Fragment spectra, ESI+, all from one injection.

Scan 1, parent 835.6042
835.602 6 C50H84NaO8+ (precursor)
448.311 10
447.309 6
430.303 21 C25H43NaO4+•
429.296 100 C25H42NaO4+
426.271 9
390.305 10
372.301 5
371.295 6 C25H39O2+
What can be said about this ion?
Best ion formula, uncertain: C50H84NaO8+. RT = 7.7 min

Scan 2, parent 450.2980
450.298 100 C22H45NO6P+ (precursor)
433.294 4
432.286 14 C22H43NO5P+ loss of H2O
376.259 4 C19H39NO4P+ loss of C3H6O2
297.297 8
296.293 28 C19H38NO+ loss of C3H7O5P
279.287 6
278.283 23 C19H36N+ loss of C3H9O6P
198.052 12 C5H13NO5P+
173.022 9 C3H10O6P+
155.010 6 C3H8O5P+
142.025 4
109.102 4 C8H13+
98.984 5 H4O4P+
What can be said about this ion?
Likely the lipid LPE O-17:2 (C22H44NO6P, [M+H]+). RT = 7.0 min

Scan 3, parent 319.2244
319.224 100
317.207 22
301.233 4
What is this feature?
Best ion formula, uncertain: C18H32NaO3+. This ion alone may not settle the call. RT = 8.0 min

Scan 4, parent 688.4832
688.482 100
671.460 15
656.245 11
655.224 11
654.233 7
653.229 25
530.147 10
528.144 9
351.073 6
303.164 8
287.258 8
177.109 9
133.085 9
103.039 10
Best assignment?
Fragments with one fitting formula: 103.039 C4H7O3+. Formula: undetermined. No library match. RT = 7.6 min

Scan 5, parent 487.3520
470.345 26
469.342 82 C29H45N2O3+ loss of H2O
423.339 9
388.211 10
386.210 11
370.200 16
368.202 14
206.100 13
205.097 51 C11H13N2O2+
189.074 14
188.071 100 C11H10NO2+
159.091 41 C10H11N2+
146.060 25 C9H8NO+
144.079 8
Annotation?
C29H47N2O4+; most likely C29H46N2O4 as [M+H]+. No structure assigned. RT = 8.1 min

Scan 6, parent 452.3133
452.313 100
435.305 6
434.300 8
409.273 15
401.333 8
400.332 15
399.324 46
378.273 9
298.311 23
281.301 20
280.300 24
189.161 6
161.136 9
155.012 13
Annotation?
Best ion formula, uncertain: C22H47NO6P+. RT = 7.6 min

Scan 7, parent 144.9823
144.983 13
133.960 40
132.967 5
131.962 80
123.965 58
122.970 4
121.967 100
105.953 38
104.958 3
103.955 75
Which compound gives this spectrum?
Likely inorganic or metal-containing ion. RT = 7.8 min

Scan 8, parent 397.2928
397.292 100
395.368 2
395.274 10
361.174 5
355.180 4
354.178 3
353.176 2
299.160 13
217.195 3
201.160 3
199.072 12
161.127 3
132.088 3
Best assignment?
The ion is C21H42NaO5+. This ion alone may not settle the call. RT = 7.4 min

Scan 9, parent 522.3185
522.319 42 C25H49NO8P+ (precursor)
504.314 7
419.198 7
368.315 9 C22H42NO3+ loss of C3H7O5P
352.313 6
351.307 23
350.305 71 C22H40NO2+ loss of C3H9O6P
322.312 8 C21H40NO+
304.299 10 C21H38N+
184.073 100 C5H15NO4P+
173.022 13 C3H10O6P+
155.010 25 C3H8O5P+
136.120 8
124.999 9 C2H6O4P+
Which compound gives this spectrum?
A weak lead: LPS O-19:2, C25H48NO8P, [M+H]+. RT = 7.8 min

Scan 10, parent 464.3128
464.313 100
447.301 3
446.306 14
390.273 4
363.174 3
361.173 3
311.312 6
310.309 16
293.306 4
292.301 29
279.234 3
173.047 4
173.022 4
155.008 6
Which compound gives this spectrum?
The ion is C23H47NO6P+. This scan alone may not settle the call. RT = 7.4 min

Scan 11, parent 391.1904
391.190 100 C25H27O4+ (precursor)
356.169 4
355.169 25 C25H23O2+ loss of 2 H2O
323.140 7
313.155 5
305.098 5
303.102 17 C20H15O3+ loss of C5H12O
301.119 6
297.146 4
295.145 8
259.074 10 C18H11O2+ loss of C7H16O2
199.055 5
191.013 4
187.054 4
Best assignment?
Best ion formula, uncertain: C25H27O4+. RT = 7.1 min

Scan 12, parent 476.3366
476.334 12 C28H46NO5+ (precursor)
473.346 4
325.257 7
324.253 30 C19H34NO3+ loss of C9H12O2
312.252 4
231.211 4 C17H27+
189.126 3
166.093 17
165.091 100 C10H13O2+
149.095 5
138.099 4
137.096 6 C9H13O+
135.113 4
109.101 4
Identity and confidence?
C28H46NO5+; most likely C28H45NO5 as [M+H]+. No structure assigned. RT = 8.0 min.
Structure candidates for C28H45NO5 [M+H]+, most likely first: Cc1c(C)c2c(c(C)c1O)CCC(C)(CCCC(C)CCCC(C)CCC(=O)NCC(=O)O)O2 (in silico) (0.18); something else (0.82)

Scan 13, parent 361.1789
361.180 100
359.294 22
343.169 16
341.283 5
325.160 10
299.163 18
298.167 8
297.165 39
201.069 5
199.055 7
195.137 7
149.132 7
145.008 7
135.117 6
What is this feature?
Losses from the precursor: H2O to 343.169. Fragments with one fitting formula: 149.132 C11H17+, 135.117 C10H15+. Formula: undetermined. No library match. RT = 7.6 min

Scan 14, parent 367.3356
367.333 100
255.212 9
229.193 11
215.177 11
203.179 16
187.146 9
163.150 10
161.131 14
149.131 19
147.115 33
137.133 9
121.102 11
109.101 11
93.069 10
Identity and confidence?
The ion is C27H43+. RT = 7.7 min

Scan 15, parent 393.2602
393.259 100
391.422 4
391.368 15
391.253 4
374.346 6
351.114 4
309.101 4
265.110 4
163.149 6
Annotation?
Best ion formula, uncertain: C21H38NaO5+. This scan alone may not settle the call. RT = 7.0 min

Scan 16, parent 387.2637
387.269 16
372.297 33
371.294 100
341.258 17 C22H33N2O+ loss of CH2O2
229.153 19 C11H21N2O3+ loss of C12H14
205.097 61 C11H13N2O2+ loss of C12H22O
188.070 77 C11H10NO2+ loss of C12H25NO
161.131 14
159.092 21 C10H11N2+
147.118 18
146.059 37 C9H8NO+
135.116 18 C10H15+
130.050 26 C5H8NO3+
109.101 19 C8H13+
Which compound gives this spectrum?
The ion is C23H35N2O3+. Class: Carboxylic acids and derivatives. RT = 7.6 min

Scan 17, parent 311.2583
311.258 18 C19H35O3+ (precursor)
280.235 15
279.232 100 C18H31O2+ loss of CH4O
262.224 5
261.221 24 C18H29O+ loss of CH6O2
251.238 6 C17H31O+ loss of C2H4O2
243.211 13 C18H27+ loss of CH8O3
181.157 7
173.132 4
167.142 4 C11H19O+ loss of C8H16O2
165.128 4
163.148 6 C12H19+ loss of C7H16O3
153.128 3
147.117 22 C11H15+ loss of C8H20O3
Identity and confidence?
C19H35O3+; most likely C19H34O3 as [M+H]+. No structure assigned. RT = 7.5 min

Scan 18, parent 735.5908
395.270 7
360.298 25
359.293 100 C24H39O2+
341.283 23 C24H37O+
323.270 12
263.201 7 C17H27O2+
249.184 9 C16H25O2+
245.225 7 C18H29+
235.170 7 C15H23O2+
195.137 13 C12H19O2+
187.146 6
163.149 17 C12H19+
149.130 11
135.115 8
What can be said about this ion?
[M+H]+ of C48H78O5; a weak lead is CC(CCC(=O)OC1CCC2(C)C(CCC3C2CCC2(C)C(C(C)CCC(=O)O)CCC32)C1)C1CCC2C3CCC4CC(O)CCC4(C)C3CCC12C or something close to it. RT = 7.7 min.
Structure candidates for C48H78O5 [M+H]+, most likely first: CC(CCC(=O)OC1CCC2(C)C(CCC3C2CCC2(C)C(C(C)CCC(=O)O)CCC32)C1)C1CCC2C3CCC4CC(O)CCC4(C)C3CCC12C (0.25); CC(CCC(=O)OC(=O)CCC(C)C1CCC2C3CCC4CC(O)CCC4(C)C3CCC12C)C1CCC2C3CCC4CC(O)CCC4(C)C3CCC12C (0.04); something else (0.71)

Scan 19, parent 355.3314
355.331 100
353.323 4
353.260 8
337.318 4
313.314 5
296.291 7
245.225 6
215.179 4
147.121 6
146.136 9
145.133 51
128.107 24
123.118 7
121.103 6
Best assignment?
Tentative formulas, best first: C21H43N2O2+ (32% of fragment height). The first would be C21H42N2O2 as [M+H]+. If C21H43N2O2+: peaks explained: 145.133 C7H17N2O+, 128.107 C7H14NO+. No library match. RT = 7.6 min

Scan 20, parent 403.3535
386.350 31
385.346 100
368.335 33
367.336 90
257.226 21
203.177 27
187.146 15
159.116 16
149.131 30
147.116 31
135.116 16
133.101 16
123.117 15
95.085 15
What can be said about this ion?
Fragments with one fitting formula: 135.116 C10H15+, 133.101 C10H13+, 123.117 C9H15+, 95.085 C7H11+. Formula: undetermined. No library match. RT = 8.0 min

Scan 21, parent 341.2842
341.283 61 C24H37O+ (precursor)
324.274 19
323.273 100 C24H35+ loss of H2O
229.194 8 C17H25+ loss of C7H12O
215.181 12
213.163 24 C16H21+ loss of C8H16O
187.147 14 C14H19+ loss of C10H18O
159.116 11 C12H15+ loss of C12H22O
147.116 10 C11H15+ loss of C13H22O
145.102 11 C11H13+ loss of C13H24O
133.100 9 C10H13+
131.085 9 C10H11+
121.102 8 C9H13+
119.083 11
Identity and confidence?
C24H37O+; most likely C24H40O3 as [M+H-2H2O]+. No structure assigned. RT = 7.7 min.
Structure candidates, most likely first: CC(CCC=O)C1CCC2C3C(O)CC4CCCCC4(C)C3CC(O)C12C as [M+H-2H2O]+ (0.20); CC(CCCO)C1CCC2C3CCC4CC(O)CCC4(C)C3CC(=O)C12C as [M+H-2H2O]+ (0.15); C=CCC(C)C1CCC2C3C(O)CC4CC(O)CCC4(C)C3CC(O)C12C as [M+H-2H2O]+ (in silico) (0.12); 24-Hydroxychola-4-ene-3-one, CC(CCCO)C1CCC2C3CCC4=CC(=O)CCC4(C)C3CCC12C as [M+H-H2O]+ (0.03); something else (0.50)

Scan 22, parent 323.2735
323.273 100 C24H35+ (precursor)
321.242 19
229.195 10 C17H25+ loss of C7H10
227.178 10
215.180 10 C16H23+ loss of C8H12
213.162 17
203.179 10 C15H23+ loss of C9H12
163.148 9 C12H19+ loss of C12H16
161.132 17 C12H17+ loss of C12H18
159.116 9 C12H15+ loss of C12H20
135.118 12
123.115 11
109.100 10 C8H13+
107.082 14
Annotation?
Best ion formula, uncertain: C24H35+. RT = 7.7 min

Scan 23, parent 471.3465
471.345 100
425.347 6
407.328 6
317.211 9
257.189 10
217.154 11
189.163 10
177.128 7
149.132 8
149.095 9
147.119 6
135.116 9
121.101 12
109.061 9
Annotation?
The ion is C30H47O4+. RT = 7.6 min

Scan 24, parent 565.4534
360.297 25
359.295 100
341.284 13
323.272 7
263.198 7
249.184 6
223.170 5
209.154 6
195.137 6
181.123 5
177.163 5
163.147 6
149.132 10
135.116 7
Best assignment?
Fragments with one fitting formula: 163.147 C12H19+, 149.132 C11H17+, 135.116 C10H15+. Formula: undetermined. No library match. RT = 7.7 min

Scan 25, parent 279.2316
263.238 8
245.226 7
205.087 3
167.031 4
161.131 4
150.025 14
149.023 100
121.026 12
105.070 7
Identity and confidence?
Best ion formula, uncertain: C18H31O2+. This scan alone may not settle the call. Some main peaks are unassigned, so the spectrum may be mixed. RT = 7.8 min

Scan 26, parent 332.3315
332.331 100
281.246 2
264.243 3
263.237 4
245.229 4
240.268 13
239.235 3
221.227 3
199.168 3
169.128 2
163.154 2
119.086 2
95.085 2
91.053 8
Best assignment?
Benzyl-dimethyl-tetradecylammonium, CCCCCCCCCCCCCC[N+](C)(C)Cc1ccccc1 or a close isomer (C23H42N, [M]+). RT = 7.8 min

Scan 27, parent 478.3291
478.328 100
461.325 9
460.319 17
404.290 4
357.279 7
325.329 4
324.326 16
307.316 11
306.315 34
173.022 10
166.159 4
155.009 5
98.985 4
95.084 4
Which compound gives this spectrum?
Losses from the precursor: H2O to 460.319. Tentative formulas, best first: C24H49NO6P+ (65% of fragment height); C26H44N3O5+ (62% of fragment height). The first would be C24H48NO6P as [M+H]+. If C24H49NO6P+: fragment formulas: 460.319 C24H47NO5P+, 404.290 C21H43NO4P+, 324.326 C21H42NO+, 306.315 C21H40N+, 166.159 C11H20N+, 98.985 H4O4P+. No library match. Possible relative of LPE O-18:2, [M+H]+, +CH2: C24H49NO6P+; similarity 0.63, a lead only. RT = 7.9 min

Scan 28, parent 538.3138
538.311 22 C25H49NO9P+ (precursor)
521.306 11
520.300 12
433.269 44 C22H42O6P+ loss of C3H7NO3
366.298 16 C22H40NO3+ loss of C3H9O6P
354.310 21
353.304 100 C22H41O3+ loss of C3H8NO6P
320.296 10 C21H38NO+
279.267 13 C19H35O+
260.056 15
173.020 11
155.010 20 C3H8O5P+
135.122 9
98.983 13 H4O4P+
Identity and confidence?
A weak lead: LPS 19:1, C25H48NO9P, [M+H]+. RT = 7.5 min

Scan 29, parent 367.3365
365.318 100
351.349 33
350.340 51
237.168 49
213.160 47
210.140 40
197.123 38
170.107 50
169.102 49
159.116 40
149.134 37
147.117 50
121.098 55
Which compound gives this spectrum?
Best ion formula, uncertain: C27H43+. RT = 7.1 min

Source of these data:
Organism or sample type: Homo sapiens
MS platform: maXis
Study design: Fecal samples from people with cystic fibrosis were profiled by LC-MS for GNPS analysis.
Clinical group: cystic fibrosis
Material: feces
Study: CF Fecal study
MassIVE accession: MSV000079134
